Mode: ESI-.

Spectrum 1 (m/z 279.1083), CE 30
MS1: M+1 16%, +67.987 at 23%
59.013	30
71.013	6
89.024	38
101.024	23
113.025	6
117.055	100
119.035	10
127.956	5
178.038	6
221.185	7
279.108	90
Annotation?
By mass alone: 119.035 C4H7O4-, 117.055 C5H9O3-, 113.025 C5H5O3-, 101.024 C4H5O3-, 89.024 C3H5O3-, 71.013 C3H3O2-. Commonly read as 89.024 (lactate), though other structures fit. Formula: undetermined. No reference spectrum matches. Retention 409 s.

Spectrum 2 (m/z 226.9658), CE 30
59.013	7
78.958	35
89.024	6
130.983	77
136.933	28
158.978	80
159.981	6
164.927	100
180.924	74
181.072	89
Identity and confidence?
Reads as inorganic or metal-containing ion. Confidence 0.80. The spectrum may be mixed. Retention 395 s.

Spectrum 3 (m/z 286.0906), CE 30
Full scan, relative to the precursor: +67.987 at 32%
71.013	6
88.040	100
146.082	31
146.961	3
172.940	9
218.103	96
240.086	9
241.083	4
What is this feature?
By mass alone: 146.082 C6H12NO3-, 88.040 C3H6NO2-, 71.013 C3H3O2-. Formula: undetermined. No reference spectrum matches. Retention 407 s.

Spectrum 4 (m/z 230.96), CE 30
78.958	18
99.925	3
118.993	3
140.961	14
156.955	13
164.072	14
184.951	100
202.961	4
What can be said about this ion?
Reads as inorganic or metal-containing ion. Confidence 0.80. Retention 397 s.

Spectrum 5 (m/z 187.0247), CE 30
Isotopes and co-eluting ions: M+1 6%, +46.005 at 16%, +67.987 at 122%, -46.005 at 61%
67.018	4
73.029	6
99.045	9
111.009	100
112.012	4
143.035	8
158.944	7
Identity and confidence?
By mass alone: 143.035 C6H7O4-, 111.009 C5H3O3-, 99.045 C5H7O2-. Formula: undetermined. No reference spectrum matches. Retention 410 s.

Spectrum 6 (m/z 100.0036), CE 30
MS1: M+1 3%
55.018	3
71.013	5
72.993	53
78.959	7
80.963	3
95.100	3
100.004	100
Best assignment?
By mass alone: 72.993 C2HO3-. Formula: undetermined. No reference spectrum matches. Retention 406 s.

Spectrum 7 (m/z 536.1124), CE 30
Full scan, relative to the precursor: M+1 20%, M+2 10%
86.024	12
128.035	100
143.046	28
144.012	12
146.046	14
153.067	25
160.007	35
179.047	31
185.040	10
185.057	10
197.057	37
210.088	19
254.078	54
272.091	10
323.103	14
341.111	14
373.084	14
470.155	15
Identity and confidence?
By mass alone: 153.067 C7H9N2O2-, 143.046 C5H7N2O3-, 128.035 C5H6NO3-. Formula: undetermined. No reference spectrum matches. Retention 399 s.

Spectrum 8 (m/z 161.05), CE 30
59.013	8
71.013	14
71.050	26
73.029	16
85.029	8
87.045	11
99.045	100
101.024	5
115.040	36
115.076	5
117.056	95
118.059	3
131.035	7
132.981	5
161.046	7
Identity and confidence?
By mass alone: 115.076 C6H11O2-, 99.045 C5H7O2-, 87.045 C4H7O2-, 85.029 C4H5O2-. Formula: undetermined. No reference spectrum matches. Retention 408 s.

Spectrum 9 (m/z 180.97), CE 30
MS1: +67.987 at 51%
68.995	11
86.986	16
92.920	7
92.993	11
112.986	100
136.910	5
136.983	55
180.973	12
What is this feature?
Reads as inorganic or metal-containing ion. Confidence 0.80. Retention 396 s.

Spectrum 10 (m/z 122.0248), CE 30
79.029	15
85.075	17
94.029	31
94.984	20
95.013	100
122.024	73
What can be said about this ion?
By mass alone: 95.013 C5H3O2-, 94.029 C5H4NO-. Formula: undetermined. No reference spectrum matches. Retention 402 s.

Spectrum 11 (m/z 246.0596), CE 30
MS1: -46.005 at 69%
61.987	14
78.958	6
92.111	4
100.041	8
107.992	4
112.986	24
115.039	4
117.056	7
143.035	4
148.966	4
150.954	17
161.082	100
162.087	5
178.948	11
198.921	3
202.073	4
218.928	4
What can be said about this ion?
By mass alone: 117.056 C5H9O3-, 100.041 C4H6NO2-. Formula: undetermined. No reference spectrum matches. Retention 403 s.

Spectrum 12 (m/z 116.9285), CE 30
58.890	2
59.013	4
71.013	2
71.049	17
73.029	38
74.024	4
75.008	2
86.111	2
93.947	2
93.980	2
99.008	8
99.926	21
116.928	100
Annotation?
Formula: undetermined. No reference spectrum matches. The spectrum may be mixed. Retention 401 s.

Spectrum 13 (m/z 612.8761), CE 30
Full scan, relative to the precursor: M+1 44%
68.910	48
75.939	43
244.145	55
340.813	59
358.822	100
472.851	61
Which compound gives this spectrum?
Reads as inorganic or metal-containing ion. Confidence 0.65. Retention 401 s.

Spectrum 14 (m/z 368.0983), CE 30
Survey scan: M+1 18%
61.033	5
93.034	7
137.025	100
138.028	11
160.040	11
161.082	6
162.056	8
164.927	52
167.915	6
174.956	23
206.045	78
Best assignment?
By mass alone: 93.034 C6H5O-. Formula: undetermined. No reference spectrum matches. Retention 401 s.

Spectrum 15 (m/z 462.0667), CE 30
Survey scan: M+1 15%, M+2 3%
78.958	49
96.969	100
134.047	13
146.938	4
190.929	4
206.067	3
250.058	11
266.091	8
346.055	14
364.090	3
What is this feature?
By mass alone: 134.047 C5H4N5-. Formula: undetermined. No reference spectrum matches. Retention 398 s.

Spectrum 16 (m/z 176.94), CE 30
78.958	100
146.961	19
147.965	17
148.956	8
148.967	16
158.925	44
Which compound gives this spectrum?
Reads as inorganic or metal-containing ion. Confidence 0.80. Retention 408 s.

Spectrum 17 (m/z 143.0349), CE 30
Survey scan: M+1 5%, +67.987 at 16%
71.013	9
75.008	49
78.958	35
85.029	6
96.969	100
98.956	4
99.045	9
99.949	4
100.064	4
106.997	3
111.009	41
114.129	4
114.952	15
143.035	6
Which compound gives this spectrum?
By mass alone: 111.009 C5H3O3-, 99.045 C5H7O2-. Formula: undetermined. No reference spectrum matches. Retention 395 s.

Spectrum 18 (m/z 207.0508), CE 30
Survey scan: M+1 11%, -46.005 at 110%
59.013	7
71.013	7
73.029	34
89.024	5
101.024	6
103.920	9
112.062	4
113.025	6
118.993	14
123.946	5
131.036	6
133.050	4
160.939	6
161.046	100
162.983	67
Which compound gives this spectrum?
By mass alone: 161.046 C6H9O5-, 113.025 C5H5O3-, 101.024 C4H5O3-, 73.029 C3H5O2-. Commonly read as 161.046 (hexose fragment), though other structures fit. Formula: undetermined. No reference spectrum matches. Retention 407 s.

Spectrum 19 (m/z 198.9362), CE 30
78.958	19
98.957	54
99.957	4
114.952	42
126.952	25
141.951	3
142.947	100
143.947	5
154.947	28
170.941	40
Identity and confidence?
Reads as inorganic or metal-containing ion. Confidence 0.80. Retention 406 s.

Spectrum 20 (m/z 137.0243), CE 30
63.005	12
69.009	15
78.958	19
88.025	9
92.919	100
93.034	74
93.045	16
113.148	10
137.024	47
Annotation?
By mass alone: 93.034 C6H5O-. Commonly read as 93.034 (phenolate), though other structures fit. Formula: undetermined. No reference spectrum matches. The spectrum may be mixed. Retention 398 s.

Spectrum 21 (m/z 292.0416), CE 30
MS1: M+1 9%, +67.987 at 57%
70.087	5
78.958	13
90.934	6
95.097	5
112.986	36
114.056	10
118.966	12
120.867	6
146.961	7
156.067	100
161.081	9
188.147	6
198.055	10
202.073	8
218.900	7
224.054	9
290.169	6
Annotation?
Formula: undetermined. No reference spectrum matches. Retention 407 s.

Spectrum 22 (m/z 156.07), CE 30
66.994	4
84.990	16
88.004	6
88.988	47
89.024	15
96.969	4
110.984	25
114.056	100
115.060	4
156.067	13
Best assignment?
Formula: undetermined. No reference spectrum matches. Retention 402 s.

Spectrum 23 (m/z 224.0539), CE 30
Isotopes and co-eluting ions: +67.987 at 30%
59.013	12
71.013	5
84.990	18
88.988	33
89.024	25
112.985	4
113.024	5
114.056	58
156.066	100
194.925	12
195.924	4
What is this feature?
By mass alone: 156.066 C7H10NO3-, 114.056 C5H8NO2-, 89.024 C3H5O3-. Commonly read as 89.024 (lactate), though other structures fit. Formula: undetermined. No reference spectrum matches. Retention 395 s.

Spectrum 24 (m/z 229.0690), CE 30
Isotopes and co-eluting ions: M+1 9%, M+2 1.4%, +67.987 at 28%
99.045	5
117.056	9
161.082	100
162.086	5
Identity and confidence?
By mass alone: 161.082 C7H13O4-, 117.056 C5H9O3-, 99.045 C5H7O2-. Formula: undetermined. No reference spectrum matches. Retention 402 s.

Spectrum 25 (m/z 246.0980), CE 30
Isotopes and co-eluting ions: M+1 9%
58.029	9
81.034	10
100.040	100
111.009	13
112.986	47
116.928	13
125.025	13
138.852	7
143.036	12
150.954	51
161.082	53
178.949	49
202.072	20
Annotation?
By mass alone: 125.025 C6H5O3-, 111.009 C5H3O3-, 100.040 C4H6NO2-, 81.034 C5H5O-. Formula: undetermined. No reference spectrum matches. Retention 409 s.

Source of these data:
Species: Zea mays
MS platform: Thermo Q Exactive Orbitrap
Study design: Maize plants were grown under different temperature regimes (normal, hot day, hot day and hot night). Developing kernels were sampled at several days after pollination.
Treatment: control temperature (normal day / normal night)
Time: 16 days after pollination
Material: Maize kernel
Method: negative mode
Sample: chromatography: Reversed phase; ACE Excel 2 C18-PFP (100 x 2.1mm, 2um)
Project: 2014 Biotron Experiment Metabolites
Repository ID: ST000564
